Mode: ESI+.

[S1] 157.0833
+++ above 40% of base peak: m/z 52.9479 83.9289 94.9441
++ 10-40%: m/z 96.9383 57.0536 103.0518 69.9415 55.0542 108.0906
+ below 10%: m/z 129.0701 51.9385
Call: Likely inorganic or metal-containing ion.

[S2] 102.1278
+++ above 40% of base peak: m/z 58.0652 [C3H8N+] 74.0963 [C4H12N+] 102.1278 [C6H16N+ precursor]
++ 10-40%: m/z 46.0655 [C2H8N+] 72.0802 [C4H10N+] 41.0388 [C3H5+] 57.0693 [C4H9+]
+ below 10%: m/z 44.0492 [C2H6N+] 45.0323 60.0782
Call: Likely Triethylamine, CCN(CC)CC (C6H15N, [M+H]+).
Possible structures for C6H15N [M+H]+ (probability): Triethylamine, CCN(CC)CC 0.80; not listed 0.20

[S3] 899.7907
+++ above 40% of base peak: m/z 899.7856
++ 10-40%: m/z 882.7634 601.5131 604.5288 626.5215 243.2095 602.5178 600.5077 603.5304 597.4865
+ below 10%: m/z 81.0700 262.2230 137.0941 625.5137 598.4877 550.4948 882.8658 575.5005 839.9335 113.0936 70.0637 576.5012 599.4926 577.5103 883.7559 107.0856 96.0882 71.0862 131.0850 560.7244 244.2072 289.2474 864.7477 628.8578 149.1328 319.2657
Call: Losses from the precursor: NH3 to 882.7634. Small ions: 149.1328 C11H17+, 131.0850 C10H11+, 107.0856 C8H11+, 81.0700 C6H9+. No formula scored well. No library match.

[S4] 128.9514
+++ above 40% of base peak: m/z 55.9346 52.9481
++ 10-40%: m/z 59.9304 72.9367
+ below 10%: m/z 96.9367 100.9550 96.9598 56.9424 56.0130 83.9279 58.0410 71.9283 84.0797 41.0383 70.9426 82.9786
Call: Likely inorganic or metal-containing ion.

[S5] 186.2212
+++ above 40% of base peak: m/z 186.2212 [C12H28N+ precursor] 130.1597
++ 10-40%: m/z 57.0697 [C4H9+] 74.0970 [C4H12N+] 41.0386 [C3H5+]
+ below 10%: m/z 113.0622 128.1423 [C8H18N+] 86.0601 86.0969 [C5H12N+] 154.0395 56.9640 97.9690
Call: Ion formula C12H28N+; adduct and structure open.

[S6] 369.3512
+++ above 40% of base peak: m/z 369.3503 [C27H45+ precursor] 147.1164 [C11H15+] 161.1313 [C12H17+] 135.1162 [C10H15+]
++ 10-40%: m/z 109.1009 [C8H13+] 95.0853 [C7H11+] 149.1316 [C11H17+] 83.0856 [C6H11+] 175.1478 [C13H19+] 215.1789 [C16H23+] 81.0700 [C6H9+] 57.0700 [C4H9+] 71.0860 [C5H11+] 287.2715 [C21H35+] 107.0861 [C8H11+] 243.2115 97.1018 [C7H13+] 257.2245 189.1623 [C14H21+] 123.1170 [C9H15+] 121.1024 151.1472 [C11H19+] 203.1787 [C15H23+]
+ below 10%: m/z 259.2419 [C19H31+] 201.1633 [C15H21+] 133.0994 93.0693 [C7H9+] 67.0547 [C5H7+] 69.0697 [C5H9+] 193.1934 273.2567 [C20H33+] 233.2254 [C17H29+] 119.0839 85.1016 [C6H13+] 111.1158 [C8H15+] 205.1944 [C15H25+]
Call: [M+H-2H2O]+ of C27H48O2; a weak lead is 5-beta-cholestan-3-beta,6-beta-diol, CC(C)CCCC(C)C1CCC2C3CC(O)C4CC(O)CCC4(C)C3CCC12C or something close to it.
Possible structures (probability): Cholesterol, CC(C)CCCC(C)C1CCC2C3CC=C4CC(O)CCC4(C)C3CCC12C as [M+H-H2O]+ 0.30; 5-beta-cholestan-3-beta,6-beta-diol, CC(C)CCCC(C)C1CCC2C3CC(O)C4CC(O)CCC4(C)C3CCC12C as [M+H-2H2O]+ 0.05; not listed 0.65

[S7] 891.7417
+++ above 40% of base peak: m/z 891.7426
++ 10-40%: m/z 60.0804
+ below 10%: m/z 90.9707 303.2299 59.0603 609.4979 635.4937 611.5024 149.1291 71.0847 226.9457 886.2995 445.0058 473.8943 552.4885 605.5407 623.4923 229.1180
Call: Small ions: 71.0847 C5H11+, 60.0804 C3H10N+, 59.0603 C2H7N2+. No formula scored well. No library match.

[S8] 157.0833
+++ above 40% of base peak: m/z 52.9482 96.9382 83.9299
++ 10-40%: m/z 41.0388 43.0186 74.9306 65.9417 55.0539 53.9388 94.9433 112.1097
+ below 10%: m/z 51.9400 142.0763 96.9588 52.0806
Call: No formula scored well. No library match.

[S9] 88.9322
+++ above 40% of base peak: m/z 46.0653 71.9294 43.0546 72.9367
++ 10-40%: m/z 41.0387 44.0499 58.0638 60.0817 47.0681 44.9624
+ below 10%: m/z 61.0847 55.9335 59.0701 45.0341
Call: Reads as iron adduct ion (FeHO2+).

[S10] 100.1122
+++ above 40% of base peak: m/z 58.0290 55.0545 [C4H7+] 72.0810 [C4H10N+] 44.0495 [C2H6N+]
++ 10-40%: m/z 41.0386 [C3H5+] 72.9373 100.1106 55.9347 71.9295 82.0634 70.0640 [C4H8N+]
+ below 10%: m/z 56.0490 [C3H6N+] 42.0334 [C2H4N+] 67.0423
Call: Likely formula C6H13N ([M+H]+, ion C6H14N+).
Possible structures for C6H13N [M+H]+ (probability): CC1CCCCN1 0.13; Cyclohexylamine, NC1CCCCC1 0.06; 2,5-dimethylpyrrolidine, CC1CCC(C)N1 0.03; not listed 0.78

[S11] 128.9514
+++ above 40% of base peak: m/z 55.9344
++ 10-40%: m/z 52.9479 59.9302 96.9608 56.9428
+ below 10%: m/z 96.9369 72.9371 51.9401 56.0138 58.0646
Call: Likely inorganic or metal-containing ion.

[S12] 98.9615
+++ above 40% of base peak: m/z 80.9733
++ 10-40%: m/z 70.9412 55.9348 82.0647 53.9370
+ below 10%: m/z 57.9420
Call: Likely inorganic or metal-containing ion.

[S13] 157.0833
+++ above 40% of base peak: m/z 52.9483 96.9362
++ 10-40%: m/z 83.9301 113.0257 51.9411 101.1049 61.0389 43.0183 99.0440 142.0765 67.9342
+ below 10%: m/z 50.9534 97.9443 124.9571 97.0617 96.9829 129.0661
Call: Likely inorganic or metal-containing ion.

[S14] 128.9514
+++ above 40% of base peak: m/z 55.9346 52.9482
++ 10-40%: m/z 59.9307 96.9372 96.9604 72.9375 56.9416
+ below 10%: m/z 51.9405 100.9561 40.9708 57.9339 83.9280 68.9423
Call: Likely inorganic or metal-containing ion.

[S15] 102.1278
+++ above 40% of base peak: m/z 58.0654 [C3H8N+] 102.1284 [C6H16N+ precursor] 46.0658 [C2H8N+] 74.0970 [C4H12N+]
++ 10-40%: m/z 41.0389 [C3H5+] 72.0813 [C4H10N+] 44.0498 [C2H6N+]
+ below 10%: m/z 73.9365 74.0596
Call: Likely Triethylamine, CCN(CC)CC (C6H15N, [M+H]+).
Possible structures for C6H15N [M+H]+ (probability): Triethylamine, CCN(CC)CC 0.80; not listed 0.20

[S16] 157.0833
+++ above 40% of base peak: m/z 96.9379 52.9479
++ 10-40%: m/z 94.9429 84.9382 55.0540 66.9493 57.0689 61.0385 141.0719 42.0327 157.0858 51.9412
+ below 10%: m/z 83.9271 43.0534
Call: Likely inorganic or metal-containing ion.

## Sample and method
Organism or sample type: Homo sapiens
Instrument: 6545 Q-TOF LC/MS
Study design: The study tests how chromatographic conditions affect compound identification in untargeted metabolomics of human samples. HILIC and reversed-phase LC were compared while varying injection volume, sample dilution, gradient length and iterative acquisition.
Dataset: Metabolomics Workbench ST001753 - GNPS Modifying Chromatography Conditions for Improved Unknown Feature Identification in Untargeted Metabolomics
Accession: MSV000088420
